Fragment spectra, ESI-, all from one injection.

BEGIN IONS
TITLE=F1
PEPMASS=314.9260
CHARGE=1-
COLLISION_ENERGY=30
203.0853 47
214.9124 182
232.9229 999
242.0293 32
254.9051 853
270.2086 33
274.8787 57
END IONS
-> Reads as inorganic or metal-containing ion. (p = 0.80). Retention time: 4 s.

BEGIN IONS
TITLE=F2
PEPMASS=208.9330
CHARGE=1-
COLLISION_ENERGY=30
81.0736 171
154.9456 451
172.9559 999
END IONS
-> Ion C7H4Cl3O-, likely [M-H]- of C7H5Cl3O; structure open. (p = 0.86). Retention time: 4 s.
Peak assignments: 172.9559 C7H3Cl2O- (loss of HCl)

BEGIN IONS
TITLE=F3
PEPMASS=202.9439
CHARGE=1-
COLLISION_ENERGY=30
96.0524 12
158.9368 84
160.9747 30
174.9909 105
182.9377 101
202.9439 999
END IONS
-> Reads as inorganic or metal-containing ion. (p = 0.80). Retention time: 5 s.

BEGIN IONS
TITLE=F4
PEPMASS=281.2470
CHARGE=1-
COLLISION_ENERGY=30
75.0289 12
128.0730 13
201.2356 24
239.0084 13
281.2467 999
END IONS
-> Ion formula probably C18H33O2-. Retention time: 5 s.

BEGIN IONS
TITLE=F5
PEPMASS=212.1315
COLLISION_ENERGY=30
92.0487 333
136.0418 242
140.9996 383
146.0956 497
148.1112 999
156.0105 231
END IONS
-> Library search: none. Formula: undetermined. The spectrum may be mixed. Retention time: 5 s.

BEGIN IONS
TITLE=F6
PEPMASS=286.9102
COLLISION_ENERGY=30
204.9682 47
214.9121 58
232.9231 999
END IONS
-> Reads as metal adduct ion. (p = 0.62). Retention time: 5 s.

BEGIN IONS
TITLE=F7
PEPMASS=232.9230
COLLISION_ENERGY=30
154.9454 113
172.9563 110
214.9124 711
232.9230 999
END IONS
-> Reads as inorganic or metal-containing ion. (p = 0.80). Retention time: 6 s.

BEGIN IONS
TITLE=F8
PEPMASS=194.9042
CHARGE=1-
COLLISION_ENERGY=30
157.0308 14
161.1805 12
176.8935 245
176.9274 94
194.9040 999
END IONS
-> Reads as inorganic or metal-containing ion. (p = 0.65). Retention time: 6 s.

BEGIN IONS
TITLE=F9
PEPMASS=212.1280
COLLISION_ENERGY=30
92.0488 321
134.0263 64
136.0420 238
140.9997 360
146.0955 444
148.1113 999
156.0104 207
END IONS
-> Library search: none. Formula: undetermined. Losses from the precursor: CH2O2 + H2O to 148.1113. The spectrum may be mixed. Retention time: 7 s.

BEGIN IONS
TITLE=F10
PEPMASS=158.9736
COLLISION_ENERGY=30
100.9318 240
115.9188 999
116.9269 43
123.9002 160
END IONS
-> Reads as inorganic or metal-containing ion. (p = 0.80). Retention time: 7 s.

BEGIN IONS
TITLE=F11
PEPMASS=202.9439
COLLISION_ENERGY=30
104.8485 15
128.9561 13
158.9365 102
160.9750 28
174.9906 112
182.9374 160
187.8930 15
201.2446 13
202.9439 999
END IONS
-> Reads as inorganic or metal-containing ion. (p = 0.80). Retention time: 7 s.

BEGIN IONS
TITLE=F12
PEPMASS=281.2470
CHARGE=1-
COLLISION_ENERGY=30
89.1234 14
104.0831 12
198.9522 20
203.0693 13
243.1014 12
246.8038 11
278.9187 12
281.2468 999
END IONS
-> Ion formula probably C18H33O2-. Retention time: 7 s.

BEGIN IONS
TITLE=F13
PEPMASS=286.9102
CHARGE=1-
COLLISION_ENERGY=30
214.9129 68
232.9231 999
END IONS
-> Reads as metal adduct ion. (p = 0.62). Retention time: 8 s.

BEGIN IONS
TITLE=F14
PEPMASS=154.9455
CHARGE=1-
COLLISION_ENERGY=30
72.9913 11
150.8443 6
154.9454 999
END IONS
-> Ion formula probably C7HCl2-. Possibly formed in the source. Retention time: 8 s.

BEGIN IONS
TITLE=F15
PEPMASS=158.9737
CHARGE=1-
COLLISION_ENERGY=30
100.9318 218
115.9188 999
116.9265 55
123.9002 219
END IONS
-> Reads as inorganic or metal-containing ion. (p = 0.80). Retention time: 10 s.

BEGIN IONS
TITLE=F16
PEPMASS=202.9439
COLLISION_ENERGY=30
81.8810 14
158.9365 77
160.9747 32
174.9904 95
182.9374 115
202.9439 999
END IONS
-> Reads as inorganic or metal-containing ion. (p = 0.80). Retention time: 10 s.

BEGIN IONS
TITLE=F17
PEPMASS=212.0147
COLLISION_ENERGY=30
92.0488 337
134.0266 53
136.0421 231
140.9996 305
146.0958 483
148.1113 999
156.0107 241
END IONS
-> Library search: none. Formula: undetermined. The spectrum may be mixed. Retention time: 10 s.

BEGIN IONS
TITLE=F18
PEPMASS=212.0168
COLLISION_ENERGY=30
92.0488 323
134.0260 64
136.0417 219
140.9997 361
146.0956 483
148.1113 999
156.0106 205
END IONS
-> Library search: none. Formula: undetermined. The spectrum may be mixed. Retention time: 10 s.

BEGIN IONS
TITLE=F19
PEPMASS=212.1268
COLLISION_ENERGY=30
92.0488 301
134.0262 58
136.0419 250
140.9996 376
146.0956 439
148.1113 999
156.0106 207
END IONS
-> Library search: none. Formula: undetermined. Losses from the precursor: CH2O2 + H2O to 148.1113. The spectrum may be mixed. Retention time: 10 s.

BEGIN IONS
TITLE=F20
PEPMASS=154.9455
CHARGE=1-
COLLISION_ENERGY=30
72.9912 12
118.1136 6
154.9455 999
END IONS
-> Ion formula probably C7HCl2-. Possibly formed in the source. Retention time: 10 s.

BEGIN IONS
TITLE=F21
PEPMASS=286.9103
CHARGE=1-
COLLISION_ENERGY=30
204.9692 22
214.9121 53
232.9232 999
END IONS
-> Reads as metal adduct ion. (p = 0.62). Retention time: 11 s.

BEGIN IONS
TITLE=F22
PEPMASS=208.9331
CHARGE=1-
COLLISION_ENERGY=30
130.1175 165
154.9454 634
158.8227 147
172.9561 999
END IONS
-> Ion C7H4Cl3O-, likely [M-H]- of C7H5Cl3O; structure open. (p = 0.88). Retention time: 11 s.
Peak assignments: 172.9561 C7H3Cl2O- (loss of HCl)

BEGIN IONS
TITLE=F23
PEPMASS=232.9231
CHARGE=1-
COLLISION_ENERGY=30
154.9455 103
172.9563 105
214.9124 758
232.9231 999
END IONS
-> Reads as inorganic or metal-containing ion. (p = 0.80). Retention time: 11 s.

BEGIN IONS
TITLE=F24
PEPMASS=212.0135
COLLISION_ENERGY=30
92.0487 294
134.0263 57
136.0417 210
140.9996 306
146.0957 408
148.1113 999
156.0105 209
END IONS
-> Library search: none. Formula: undetermined. The spectrum may be mixed. Retention time: 11 s.

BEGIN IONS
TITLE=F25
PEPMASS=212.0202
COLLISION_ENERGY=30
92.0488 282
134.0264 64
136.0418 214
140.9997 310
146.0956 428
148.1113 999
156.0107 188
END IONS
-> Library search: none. Formula: undetermined. The spectrum may be mixed. Retention time: 11 s.

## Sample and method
Species: Homo sapiens
MS platform: Thermo Q Exactive Plus Orbitrap
Preparation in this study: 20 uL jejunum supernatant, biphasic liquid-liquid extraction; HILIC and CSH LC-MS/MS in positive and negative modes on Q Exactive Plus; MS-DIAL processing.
Sample metadata: time: time point 13; material: jejunum lumen supernatant; method: CSH, negative mode; factor: Time point 13
Dataset: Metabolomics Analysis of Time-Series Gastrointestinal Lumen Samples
